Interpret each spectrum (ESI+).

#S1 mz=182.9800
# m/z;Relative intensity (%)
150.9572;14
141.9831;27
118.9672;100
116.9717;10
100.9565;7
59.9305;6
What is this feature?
Likely inorganic or metal-containing ion. RT 470 s.

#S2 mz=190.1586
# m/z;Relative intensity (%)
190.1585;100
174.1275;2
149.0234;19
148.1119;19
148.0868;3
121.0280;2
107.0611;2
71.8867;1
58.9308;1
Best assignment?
Composition C13H20N+; not identified further. RT 482 s.

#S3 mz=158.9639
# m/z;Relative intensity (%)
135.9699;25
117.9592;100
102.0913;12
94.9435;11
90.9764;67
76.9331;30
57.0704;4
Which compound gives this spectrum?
Likely inorganic or metal-containing ion. RT 487 s.

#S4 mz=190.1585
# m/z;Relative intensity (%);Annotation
190.1586;100;C13H20N+ precursor
173.0800;2;
149.0232;16;
148.1117;25;C10H14N+ (loss of C3H6)
122.0956;2;C8H12N+ (loss of C5H8)
80.9480;2;
Which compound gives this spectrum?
Likely formula C13H19N ([M+H]+, ion C13H20N+). RT 492 s.
Ranked candidates for C13H19N [M+H]+: C=CCC1CC=C2CCC(=C)CC2N1: 12%; 4-ethenyl-2,6-bis(prop-2-enyl)-1,2,3,6-tetrahydropyridine, C=CCC1C=C(C=C)CC(CC=C)N1: 3%; none of these: 85%

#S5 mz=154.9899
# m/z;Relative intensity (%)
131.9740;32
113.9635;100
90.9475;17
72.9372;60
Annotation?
Likely inorganic or metal-containing ion. RT 484 s.

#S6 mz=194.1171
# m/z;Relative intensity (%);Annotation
194.1170;100;C11H16NO2+ precursor
148.9765;19;
136.0470;3;
135.0437;65;C8H7O2+ (loss of C3H9N)
130.9770;6;
130.9660;13;
129.9789;9;
112.9664;18;
111.9681;21;
107.0490;3;C7H7O+ (loss of C4H9NO)
71.9518;5;
71.9402;2;
70.9581;2;
70.9420;5;
58.0654;22;C3H8N+ (loss of C8H8O2)
Best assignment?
Likely formula C11H16NO2 ([M]+, ion C11H16NO2+). RT 492 s.
Ranked candidates for C11H16NO2 [M]+: (4-carboxyphenyl)methyl-trimethylazanium, C[N+](C)(C)Cc1ccc(C(=O)O)cc1: 53%; none of these: 47%

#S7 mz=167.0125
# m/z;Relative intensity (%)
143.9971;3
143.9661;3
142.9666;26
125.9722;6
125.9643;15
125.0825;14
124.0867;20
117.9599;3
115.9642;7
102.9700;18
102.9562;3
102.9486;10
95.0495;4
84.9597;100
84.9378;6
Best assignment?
Likely inorganic or metal-containing ion. RT 465 s.

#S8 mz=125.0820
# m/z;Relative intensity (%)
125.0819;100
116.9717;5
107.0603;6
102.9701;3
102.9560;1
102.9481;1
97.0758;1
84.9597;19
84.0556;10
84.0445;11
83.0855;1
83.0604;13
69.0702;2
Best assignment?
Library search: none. No confident formula. Fragments with one fitting formula: 97.0758 C5H9N2+, 84.0556 C3H6N3+, 84.0445 C4H6NO+, 83.0855 C6H11+, 83.0604 C4H7N2+, 69.0702 C5H9+. Often a marker: 84.0445 (glutamate or glutamine fragment); isomers are possible. RT 478 s.

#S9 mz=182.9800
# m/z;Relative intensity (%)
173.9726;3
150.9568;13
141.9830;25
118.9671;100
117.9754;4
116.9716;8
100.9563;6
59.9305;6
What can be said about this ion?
Likely inorganic or metal-containing ion. RT 490 s.

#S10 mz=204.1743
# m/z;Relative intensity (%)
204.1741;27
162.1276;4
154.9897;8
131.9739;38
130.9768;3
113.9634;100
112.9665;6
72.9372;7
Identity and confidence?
Best ion formula, uncertain: C14H22N+. This ion alone may not settle the call. Some main peaks are unassigned, so the spectrum may be mixed. RT 490 s.

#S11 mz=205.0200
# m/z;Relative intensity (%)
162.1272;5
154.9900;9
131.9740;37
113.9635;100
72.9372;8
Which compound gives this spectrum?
Likely inorganic or metal-containing ion. RT 486 s.

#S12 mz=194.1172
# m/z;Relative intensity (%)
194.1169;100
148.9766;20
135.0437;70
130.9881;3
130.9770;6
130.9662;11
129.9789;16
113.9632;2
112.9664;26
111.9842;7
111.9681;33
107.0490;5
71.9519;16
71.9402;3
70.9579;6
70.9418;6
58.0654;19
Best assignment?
Likely formula C11H16NO2 ([M]+, ion C11H16NO2+). RT 482 s.

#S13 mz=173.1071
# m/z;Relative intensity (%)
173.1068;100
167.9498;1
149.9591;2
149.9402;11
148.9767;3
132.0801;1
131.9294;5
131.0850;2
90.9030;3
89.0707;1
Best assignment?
Likely inorganic or metal-containing ion. RT 475 s.

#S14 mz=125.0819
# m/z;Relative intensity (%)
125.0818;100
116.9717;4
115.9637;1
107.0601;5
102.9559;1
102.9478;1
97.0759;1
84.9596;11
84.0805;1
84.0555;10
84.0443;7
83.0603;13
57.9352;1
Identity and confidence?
Best ion formula, uncertain: C5H9N4+. RT 489 s.

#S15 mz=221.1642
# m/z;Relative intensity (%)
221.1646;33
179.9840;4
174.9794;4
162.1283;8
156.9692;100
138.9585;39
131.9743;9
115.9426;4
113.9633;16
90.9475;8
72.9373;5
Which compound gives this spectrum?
Likely inorganic or metal-containing ion. RT 486 s.

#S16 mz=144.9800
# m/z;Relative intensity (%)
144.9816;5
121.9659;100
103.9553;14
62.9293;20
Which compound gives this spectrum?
Likely inorganic or metal-containing ion. A better scan would help confirm this. RT 486 s.

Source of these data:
Species: Rattus
Mass spectrometer: Q Exactive
Preparation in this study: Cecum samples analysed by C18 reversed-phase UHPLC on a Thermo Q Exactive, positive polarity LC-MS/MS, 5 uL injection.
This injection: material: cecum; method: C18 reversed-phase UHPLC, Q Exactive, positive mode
Study: SEED - Rat Cecum
Repository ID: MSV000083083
